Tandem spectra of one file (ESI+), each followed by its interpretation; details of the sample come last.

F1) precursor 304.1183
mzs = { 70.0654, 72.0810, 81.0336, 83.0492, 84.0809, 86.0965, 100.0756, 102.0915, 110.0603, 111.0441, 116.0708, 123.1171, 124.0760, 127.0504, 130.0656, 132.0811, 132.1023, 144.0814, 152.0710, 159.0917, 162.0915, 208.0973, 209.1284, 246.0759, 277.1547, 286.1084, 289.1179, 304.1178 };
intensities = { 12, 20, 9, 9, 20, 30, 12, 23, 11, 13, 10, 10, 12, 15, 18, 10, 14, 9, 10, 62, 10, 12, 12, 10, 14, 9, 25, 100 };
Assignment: Neutral losses: H2O to 286.1084. By mass alone: 159.0917 C10H11N2+, 152.0710 C8H10NO2+, 144.0814 C10H10N+, 132.1023 C6H14NO2+, 132.0811 C9H10N+, 130.0656 C9H8N+, 127.0504 C5H7N2O2+, 124.0760 C7H10NO+, 123.1171 C9H15+, 116.0708 C5H10NO2+, 111.0441 C6H7O2+, 110.0603 C6H8NO+, 102.0915 C5H12NO+, 100.0756 C5H10NO+, 86.0965 C5H12N+, 84.0809 C5H10N+, 83.0492 C5H7O+, 81.0336 C5H5O+, 72.0810 C4H10N+, 70.0654 C4H8N+. RT 42 s.

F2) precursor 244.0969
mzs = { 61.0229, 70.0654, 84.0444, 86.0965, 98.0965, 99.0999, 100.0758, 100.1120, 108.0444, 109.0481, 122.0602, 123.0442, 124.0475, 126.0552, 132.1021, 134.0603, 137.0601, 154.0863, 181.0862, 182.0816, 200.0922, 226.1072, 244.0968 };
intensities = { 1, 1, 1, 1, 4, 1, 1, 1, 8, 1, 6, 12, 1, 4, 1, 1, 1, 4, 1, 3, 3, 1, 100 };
ann = ["", "C4H8N+", "C4H6NO+", "", "", "", "", "", "C6H6NO+", "", "C7H8NO+", "C7H7O2+", "", "C6H8NO2+", "", "C8H8NO+", "C8H9O2+", "", "", "", "", "", "C14H14NO3+ (precursor)"]
Assignment: C14H14NO3+; most likely C14H13NO3 as [M+H]+. No structure assigned. Confidence 0.84. RT 39 s.

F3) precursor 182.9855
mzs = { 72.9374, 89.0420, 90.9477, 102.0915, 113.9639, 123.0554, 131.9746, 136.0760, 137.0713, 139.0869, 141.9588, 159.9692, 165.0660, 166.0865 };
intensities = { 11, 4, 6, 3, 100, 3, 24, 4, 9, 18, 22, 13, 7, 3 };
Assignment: Likely inorganic or metal-containing ion. Confidence 0.80. RT 35 s.

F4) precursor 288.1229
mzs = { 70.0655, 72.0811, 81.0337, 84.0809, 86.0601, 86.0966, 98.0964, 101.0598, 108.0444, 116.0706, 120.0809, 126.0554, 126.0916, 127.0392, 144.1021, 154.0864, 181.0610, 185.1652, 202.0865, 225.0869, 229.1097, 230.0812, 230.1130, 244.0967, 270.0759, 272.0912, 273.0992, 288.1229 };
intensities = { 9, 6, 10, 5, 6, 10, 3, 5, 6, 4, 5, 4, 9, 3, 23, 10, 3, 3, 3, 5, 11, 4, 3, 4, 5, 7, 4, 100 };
ann = ["C4H8N+", "C4H10N+", "C5H5O+", "C5H10N+", "C4H8NO+", "C5H12N+", "C6H12N+", "C5H9O2+", "C6H6NO+", "C5H10NO2+", "C8H10N+", "C6H8NO2+", "C7H12NO+", "C6H7O3+", "", "C8H12NO2+", "", "", "C12H12NO2+ loss of C4H6O2", "", "C14H15NO2+•", "C13H12NO3+ loss of C3H6O", "", "C14H14NO3+ loss of C2H4O", "", "", "C15H15NO4+•", "C16H18NO4+ (precursor)"]
Assignment: Tentative composition C16H18NO4+. Confidence 0.57. RT 37 s.

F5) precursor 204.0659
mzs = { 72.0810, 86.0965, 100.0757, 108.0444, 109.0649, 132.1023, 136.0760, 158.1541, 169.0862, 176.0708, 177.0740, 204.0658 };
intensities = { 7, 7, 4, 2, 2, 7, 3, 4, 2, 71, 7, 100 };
ann = ["", "", "", "", "", "", "", "", "", "C10H10NO2+ loss of CO", "", "C11H10NO3+ (precursor)"]
Assignment: Tentative composition C11H10NO3+. Confidence 0.68. RT 42 s.

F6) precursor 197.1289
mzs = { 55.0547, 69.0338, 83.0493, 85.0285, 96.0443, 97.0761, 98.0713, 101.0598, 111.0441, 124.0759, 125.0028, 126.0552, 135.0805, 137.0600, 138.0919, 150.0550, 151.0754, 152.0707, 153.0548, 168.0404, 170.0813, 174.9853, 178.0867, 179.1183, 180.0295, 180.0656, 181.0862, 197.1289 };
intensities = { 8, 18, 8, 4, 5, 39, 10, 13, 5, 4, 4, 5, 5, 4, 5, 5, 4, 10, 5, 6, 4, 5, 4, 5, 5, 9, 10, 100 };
ann = ["C4H7+", "C4H5O+", "C5H7O+", "C4H5O2+", "C5H6NO+", "C5H9N2+", "", "C5H9O2+ loss of C5H8N2", "C6H7O2+ loss of C4H10N2", "C7H10NO+ loss of C3H7NO", "", "C6H8NO2+ loss of C4H9N", "C9H11O+ loss of CH6N2O", "C8H9O2+ loss of C2H8N2", "C8H12NO+ loss of C2H5NO", "", "C9H11O2+ loss of CH6N2", "C8H10NO2+ loss of C2H7N", "", "", "", "", "", "C10H15N2O+ loss of H2O", "", "", "", "C10H17N2O2+ (precursor)"]
Assignment: C10H17N2O2+; most likely C10H16N2O2 as [M+H]+. No structure assigned. A better scan would help confirm this. Confidence 0.80. RT 42 s.

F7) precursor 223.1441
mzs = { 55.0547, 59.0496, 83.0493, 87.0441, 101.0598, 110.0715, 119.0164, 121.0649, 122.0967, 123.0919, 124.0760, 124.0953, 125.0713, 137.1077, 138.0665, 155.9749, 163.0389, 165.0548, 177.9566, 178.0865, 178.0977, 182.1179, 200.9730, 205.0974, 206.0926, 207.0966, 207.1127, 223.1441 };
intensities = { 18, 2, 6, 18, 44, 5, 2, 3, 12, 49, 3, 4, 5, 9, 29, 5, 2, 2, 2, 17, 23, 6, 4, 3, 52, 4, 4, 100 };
ann = ["C4H7+", "C3H7O+", "C5H7O+", "C4H7O2+", "C5H9O2+", "", "", "C8H9O+", "C8H12N+", "C7H11N2+", "C7H10NO+ loss of C5H9NO", "", "C6H9N2O+ loss of C6H10O", "C8H13N2+ loss of C4H6O2", "", "", "", "", "", "C10H12NO2+ loss of C2H7N", "", "C10H16NO2+ loss of C2H3N", "", "", "", "", "C11H15N2O2+ loss of CH4", "C12H19N2O2+ (precursor)"]
Assignment: Tentative composition C12H19N2O2+. Confidence 0.78. RT 33 s.

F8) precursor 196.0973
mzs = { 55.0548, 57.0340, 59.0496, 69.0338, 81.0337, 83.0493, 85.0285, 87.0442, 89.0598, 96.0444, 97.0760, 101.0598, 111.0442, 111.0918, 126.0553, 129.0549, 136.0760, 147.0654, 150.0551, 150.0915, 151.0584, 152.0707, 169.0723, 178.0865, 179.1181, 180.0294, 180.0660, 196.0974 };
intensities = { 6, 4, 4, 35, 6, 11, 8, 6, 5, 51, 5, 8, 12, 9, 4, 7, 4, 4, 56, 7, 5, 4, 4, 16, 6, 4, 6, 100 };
ann = ["C4H7+", "C3H5O+", "C3H7O+", "C4H5O+", "C5H5O+", "C5H7O+", "C4H5O2+", "C4H7O2+", "C4H9O2+", "C5H6NO+", "", "C5H9O2+ loss of C5H5NO", "C6H7O2+ loss of C4H7NO", "", "C6H8NO2+ loss of C4H6O", "C6H9O3+ loss of C4H5N", "C8H10NO+ loss of C2H4O2", "", "C8H8NO2+ loss of C2H6O", "C9H12NO+ loss of CH2O2", "", "C8H10NO2+ loss of C2H4O", "", "C10H12NO2+ loss of H2O", "", "", "C9H10NO3+ loss of CH4", "C10H14NO3+ (precursor)"]
Assignment: Composition C10H14NO3+; not identified further. A better scan would help confirm this. Confidence 0.96. RT 38 s.

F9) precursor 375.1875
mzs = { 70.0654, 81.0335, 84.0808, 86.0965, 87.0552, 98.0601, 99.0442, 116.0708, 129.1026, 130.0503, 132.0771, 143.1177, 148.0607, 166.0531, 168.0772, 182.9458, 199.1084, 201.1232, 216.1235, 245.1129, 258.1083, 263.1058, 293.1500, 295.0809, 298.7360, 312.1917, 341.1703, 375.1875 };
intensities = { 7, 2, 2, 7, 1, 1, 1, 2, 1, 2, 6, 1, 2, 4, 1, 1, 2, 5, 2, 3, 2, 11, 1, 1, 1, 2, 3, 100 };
ann = ["C4H8N+", "C5H5O+", "C5H10N+", "C5H12N+", "C3H7N2O+", "C5H8NO+", "C5H7O2+", "C5H10NO2+", "C6H13N2O+", "C5H8NO3+", "C4H10N3O2+", "C7H15N2O+", "C5H10NO4+", "C11H6N2+•", "C7H10N3O2+", "", "C9H15N2O3+", "C9H17N2O3+", "C10H18NO4+", "C10H17N2O5+", "C10H16N3O5+", "", "", "", "", "", "", "C15H27N4O7+ (precursor)"]
Assignment: C15H27N4O7+; most likely C15H26N4O7 as [M+H]+. No structure assigned. A better scan would help confirm this. Confidence 0.92. RT 37 s.

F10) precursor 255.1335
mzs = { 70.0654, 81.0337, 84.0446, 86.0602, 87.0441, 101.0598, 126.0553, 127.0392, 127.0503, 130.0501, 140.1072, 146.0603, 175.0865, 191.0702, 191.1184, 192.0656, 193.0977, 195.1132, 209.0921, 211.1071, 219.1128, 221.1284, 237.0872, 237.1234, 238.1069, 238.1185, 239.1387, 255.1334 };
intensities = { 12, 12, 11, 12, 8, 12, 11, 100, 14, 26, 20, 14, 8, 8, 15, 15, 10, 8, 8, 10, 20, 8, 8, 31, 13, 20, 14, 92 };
ann = ["C4H8N+", "C5H5O+", "C4H6NO+", "C4H8NO+", "C4H7O2+", "C5H9O2+", "C6H8NO2+", "C6H7O3+", "C5H7N2O2+", "C5H8NO3+", "C8H14NO+", "C9H8NO+", "C10H11N2O+ loss of C2H8O3", "C11H11O3+ loss of CH8N2O", "C11H15N2O+ loss of CH2O2 + H2O", "C10H10NO3+ loss of C2H9NO", "C10H13N2O2+ loss of C2H6O2", "C10H15N2O2+ loss of C2H4O2", "C10H13N2O3+ loss of C2H6O", "C10H15N2O3+ loss of C2H4O", "C12H15N2O2+ loss of 2 H2O", "", "", "C12H17N2O3+ loss of H2O", "C12H16NO4+ loss of NH3", "", "", "C12H19N2O4+ (precursor)"]
Assignment: Composition C12H19N2O4+; not identified further. Class: Carboxylic acids and derivatives. A better scan would help confirm this. Confidence 0.93. RT 38 s.

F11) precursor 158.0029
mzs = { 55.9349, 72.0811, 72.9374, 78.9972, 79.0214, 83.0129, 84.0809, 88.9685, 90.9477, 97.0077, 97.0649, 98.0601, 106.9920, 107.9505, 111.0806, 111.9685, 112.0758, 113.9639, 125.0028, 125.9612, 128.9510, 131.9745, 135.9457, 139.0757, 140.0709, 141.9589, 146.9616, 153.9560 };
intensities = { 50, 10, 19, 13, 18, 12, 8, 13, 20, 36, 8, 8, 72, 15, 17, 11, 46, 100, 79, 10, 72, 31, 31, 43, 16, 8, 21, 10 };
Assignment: Probably not a sample metabolite as such: iron adduct ion, FeC5H10O2+. Confidence 0.97. RT 42 s.

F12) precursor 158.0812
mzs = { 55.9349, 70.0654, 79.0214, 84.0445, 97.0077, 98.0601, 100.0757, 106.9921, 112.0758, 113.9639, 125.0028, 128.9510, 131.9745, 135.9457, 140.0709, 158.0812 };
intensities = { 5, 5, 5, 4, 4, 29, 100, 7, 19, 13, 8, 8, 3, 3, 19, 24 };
ann = ["", "C4H8N+ loss of C3H4O3", "", "C4H6NO+ loss of C3H6O2", "", "C5H8NO+ loss of C2H4O2", "C5H10NO+ loss of C2H2O2", "", "C6H10NO+ loss of CH2O2", "", "", "", "", "", "C7H10NO2+ loss of H2O", "C7H12NO3+ (precursor)"]
Assignment: C7H12NO3+; most likely C7H11NO3 as [M+H]+. No structure assigned. Confidence 0.79. RT 33 s.
Ranked candidates for C7H11NO3 [M+H]+: N-acetylproline, CC(=O)N1CCCC1C(=O)O: 0.14 | other: 0.86

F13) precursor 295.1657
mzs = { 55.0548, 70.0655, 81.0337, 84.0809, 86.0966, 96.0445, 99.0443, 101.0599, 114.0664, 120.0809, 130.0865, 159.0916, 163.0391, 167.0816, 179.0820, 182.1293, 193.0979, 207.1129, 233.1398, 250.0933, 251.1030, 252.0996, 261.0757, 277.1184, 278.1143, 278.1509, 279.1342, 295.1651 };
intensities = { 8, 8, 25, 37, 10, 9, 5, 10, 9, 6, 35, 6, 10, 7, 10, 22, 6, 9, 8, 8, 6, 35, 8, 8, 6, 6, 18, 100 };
ann = ["C4H7+", "C4H8N+", "C5H5O+", "C5H10N+", "C5H12N+", "C5H6NO+", "C5H7O2+", "C5H9O2+", "", "C8H10N+", "C6H12NO2+", "C10H11N2+", "C9H7O3+", "C8H11N2O2+", "C9H11N2O2+", "", "C10H13N2O2+", "C11H15N2O2+ loss of C4H8O2", "", "", "C12H15N2O4+ loss of C3H8", "", "", "", "", "", "C14H19N2O4+ loss of CH4", "C15H23N2O4+ (precursor)"]
Assignment: Composition C15H23N2O4+; not identified further. Class: Carboxylic acids and derivatives. A better scan would help confirm this. Confidence 0.97. RT 41 s.
Ranked candidates for C15H22N2O4 [M+H]+: NCCCCC(NC(Cc1ccccc1)C(=O)O)C(=O)O: 0.45 | CC(O)C(C)C(N)C(=O)NC(Cc1ccccc1)C(=O)O: 0.05 | other: 0.50

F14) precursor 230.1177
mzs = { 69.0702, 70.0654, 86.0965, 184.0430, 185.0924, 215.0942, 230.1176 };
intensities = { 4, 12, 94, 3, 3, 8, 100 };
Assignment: C14H16NO2+; most likely C14H15NO2 as [M+H]+. No structure assigned. RT 39 s.

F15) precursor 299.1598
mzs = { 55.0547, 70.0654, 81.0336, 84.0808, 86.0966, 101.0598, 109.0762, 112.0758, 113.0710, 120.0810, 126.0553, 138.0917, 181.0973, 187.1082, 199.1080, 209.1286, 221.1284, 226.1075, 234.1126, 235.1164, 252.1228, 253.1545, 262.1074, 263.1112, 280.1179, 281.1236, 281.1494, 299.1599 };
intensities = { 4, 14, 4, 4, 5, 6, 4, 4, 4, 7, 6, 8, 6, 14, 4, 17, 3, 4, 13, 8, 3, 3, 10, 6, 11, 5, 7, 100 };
ann = ["C4H7+", "C4H8N+", "C5H5O+", "C5H10N+", "C5H12N+", "C5H9O2+", "C6H9N2+", "C6H10NO+", "C5H9N2O+", "C8H10N+", "C6H8NO2+", "C8H12NO+", "C9H13N2O2+", "C8H15N2O3+", "C9H15N2O3+", "C11H17N2O2+ loss of C3H6O3", "C12H17N2O2+ loss of C2H6O3", "C11H16NO4+ loss of C3H7NO", "C13H16NO3+ loss of CH7NO2", "", "C13H18NO4+ loss of CH5NO", "C13H21N2O3+ loss of CH2O2", "", "", "", "", "C14H21N2O4+ loss of H2O", "C14H23N2O5+ (precursor)"]
Assignment: Tentative composition C14H23N2O5+. Confidence 0.64. RT 32 s.

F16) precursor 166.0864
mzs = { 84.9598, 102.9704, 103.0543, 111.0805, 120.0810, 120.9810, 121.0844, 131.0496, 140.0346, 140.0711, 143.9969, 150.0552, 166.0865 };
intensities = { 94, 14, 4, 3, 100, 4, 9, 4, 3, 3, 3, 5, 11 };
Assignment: C9H12NO2+; most likely C9H11NO2 as [M+H]+. No structure assigned. RT 40 s.

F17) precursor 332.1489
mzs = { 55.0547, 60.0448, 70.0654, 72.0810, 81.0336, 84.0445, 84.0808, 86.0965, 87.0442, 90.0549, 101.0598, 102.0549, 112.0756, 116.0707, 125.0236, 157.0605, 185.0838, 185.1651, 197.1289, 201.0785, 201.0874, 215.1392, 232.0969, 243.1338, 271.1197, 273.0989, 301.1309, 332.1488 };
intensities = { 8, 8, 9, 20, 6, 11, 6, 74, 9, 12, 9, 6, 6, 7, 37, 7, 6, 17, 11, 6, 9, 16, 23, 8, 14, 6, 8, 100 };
ann = ["C4H7+", "C2H6NO+", "C4H8N+", "C4H10N+", "C5H5O+", "C4H6NO+", "C5H10N+", "C5H12N+", "C4H7O2+", "C3H8NO2+", "C5H9O2+", "C4H8NO2+", "C6H10NO+", "C5H10NO2+", "C6H5O3+", "", "", "", "", "", "", "", "C13H14NO3+", "", "", "", "C17H19NO4+•", "C18H22NO5+ (precursor)"]
Assignment: C18H22NO5+; most likely C18H21NO5 as [M+H]+. No structure assigned. A better scan would help confirm this. Confidence 0.74. RT 36 s.

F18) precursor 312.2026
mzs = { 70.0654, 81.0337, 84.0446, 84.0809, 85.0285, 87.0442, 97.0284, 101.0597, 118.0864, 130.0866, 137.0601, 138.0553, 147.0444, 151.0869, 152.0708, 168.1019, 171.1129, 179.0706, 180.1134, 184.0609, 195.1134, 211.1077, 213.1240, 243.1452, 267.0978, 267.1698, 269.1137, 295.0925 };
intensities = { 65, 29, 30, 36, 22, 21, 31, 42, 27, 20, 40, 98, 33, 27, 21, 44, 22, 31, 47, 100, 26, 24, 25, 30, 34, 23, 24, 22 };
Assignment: By mass alone: 171.1129 C8H15N2O2+, 151.0869 C8H11N2O+, 118.0864 C5H12NO2+, 101.0597 C5H9O2+, 97.0284 C5H5O2+, 87.0442 C4H7O2+, 85.0285 C4H5O2+, 84.0809 C5H10N+, 84.0446 C4H6NO+, 81.0337 C5H5O+, 70.0654 C4H8N+. RT 33 s.

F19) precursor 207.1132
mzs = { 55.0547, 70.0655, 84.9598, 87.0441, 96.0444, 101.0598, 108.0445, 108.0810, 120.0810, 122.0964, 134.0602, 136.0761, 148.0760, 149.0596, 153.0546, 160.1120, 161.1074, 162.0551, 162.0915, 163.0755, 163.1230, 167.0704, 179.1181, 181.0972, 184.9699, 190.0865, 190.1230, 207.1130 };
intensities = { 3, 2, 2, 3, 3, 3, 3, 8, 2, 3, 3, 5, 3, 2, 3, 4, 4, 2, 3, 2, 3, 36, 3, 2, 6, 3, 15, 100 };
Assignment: Composition C11H15N2O2+; not identified further. A better scan would help confirm this. RT 41 s.
